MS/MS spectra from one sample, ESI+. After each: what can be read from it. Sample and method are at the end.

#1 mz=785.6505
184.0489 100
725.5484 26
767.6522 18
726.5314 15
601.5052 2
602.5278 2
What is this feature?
Likely the lipid SM 40:2;O2 (C45H89N2O6P, [M+H]+). This scan alone may not settle the call. Estimated probability 0.88. RT = 22.0 min

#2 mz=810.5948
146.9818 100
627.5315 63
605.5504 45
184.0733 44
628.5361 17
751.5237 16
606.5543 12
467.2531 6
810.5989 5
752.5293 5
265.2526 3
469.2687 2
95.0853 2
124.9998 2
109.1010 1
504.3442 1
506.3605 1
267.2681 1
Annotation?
Precursor loses C3H9N to 751.5237. Composition C44H86NNaO8P+; not identified further. This scan alone may not settle the call. Estimated probability 0.92. RT = 22.0 min

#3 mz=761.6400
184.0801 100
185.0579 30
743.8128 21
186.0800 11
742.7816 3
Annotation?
Tentative composition C43H88N2O6P+. What was isolated is the M+2 isotope of that ion. RT = 22.1 min

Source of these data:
Sample origin: Homo sapiens
Mass spectrometer: LTQ Velos ETD
Method: LC-MS/MS lipidomics, positive mode
Material: blood plasma
Dataset: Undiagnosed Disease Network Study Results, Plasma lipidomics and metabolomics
